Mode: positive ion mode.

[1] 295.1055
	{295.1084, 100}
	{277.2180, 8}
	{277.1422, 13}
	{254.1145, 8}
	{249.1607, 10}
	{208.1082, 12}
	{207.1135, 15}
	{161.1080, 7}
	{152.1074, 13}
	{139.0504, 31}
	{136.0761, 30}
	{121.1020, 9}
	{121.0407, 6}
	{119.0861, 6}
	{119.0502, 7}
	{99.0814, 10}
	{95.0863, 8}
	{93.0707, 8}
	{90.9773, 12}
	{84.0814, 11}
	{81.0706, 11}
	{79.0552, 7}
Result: Small ions: 161.1080 C10H13N2+, 152.1074 C9H14NO+, 139.0504 C6H7N2O2+, 136.0761 C8H10NO+, 121.1020 C9H13+, 119.0861 C9H11+, 99.0814 C6H11O+, 95.0863 C7H11+, 93.0707 C7H9+, 84.0814 C5H10N+, 81.0706 C6H9+, 79.0552 C6H7+. Formula: undetermined. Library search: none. Retention time: 4.3 min.

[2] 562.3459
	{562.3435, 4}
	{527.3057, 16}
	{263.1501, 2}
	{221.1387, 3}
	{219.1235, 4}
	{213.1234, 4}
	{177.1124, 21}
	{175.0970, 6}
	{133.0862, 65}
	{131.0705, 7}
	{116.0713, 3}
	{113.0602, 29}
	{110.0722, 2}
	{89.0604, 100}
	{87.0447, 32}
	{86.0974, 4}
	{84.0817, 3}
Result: Ion formula probably C24H52NO13+. Retention time: 4.4 min.
Structure candidates for C24H48O13 [M+NH4]+, most likely first: O=CCOCCOCCOCCOCCOCCOCCOCCOCCOCCOCCOCCO (0.26); COC(=O)CCOCCOCCOCCOCCOCCOCCOCCOCCOCCOCCO (0.04); none of these (0.70)
Peak formulas, by exact mass: 87.0447 C4H7O2+; 89.0604 C4H9O2+; 113.0602 C6H9O2+; 131.0705 C6H11O3+; 133.0862 C6H13O3+; 175.0970 C8H15O4+; 177.1124 C8H17O4+; 219.1235 C10H19O5+; 527.3057 C24H47O12+; 562.3435 C24H52NO13+ precursor

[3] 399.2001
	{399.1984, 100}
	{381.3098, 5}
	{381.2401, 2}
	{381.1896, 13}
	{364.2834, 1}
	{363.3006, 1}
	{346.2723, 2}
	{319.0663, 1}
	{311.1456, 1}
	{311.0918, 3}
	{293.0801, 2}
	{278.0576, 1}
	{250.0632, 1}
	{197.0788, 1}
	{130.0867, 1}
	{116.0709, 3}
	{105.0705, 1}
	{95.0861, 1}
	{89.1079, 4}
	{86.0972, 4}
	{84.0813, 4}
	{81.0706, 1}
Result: Losses from the precursor: H2O to 381.1896. Small ions: 130.0867 C6H12NO2+, 116.0709 C5H10NO2+, 105.0705 C8H9+, 95.0861 C7H11+, 89.1079 C4H13N2+, 86.0972 C5H12N+, 84.0813 C5H10N+, 81.0706 C6H9+. Formula: undetermined. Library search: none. Retention time: 4.3 min.

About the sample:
Organism or sample type: Mus musculus
Instrument: Q Exactive
Study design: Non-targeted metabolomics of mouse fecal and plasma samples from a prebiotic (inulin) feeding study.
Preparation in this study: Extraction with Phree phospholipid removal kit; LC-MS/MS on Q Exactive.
Extract: Phree phospholipid removal kit
Treatment: inulin prebiotic
Material: feces
Project: Plasma and Fecal Samples
MassIVE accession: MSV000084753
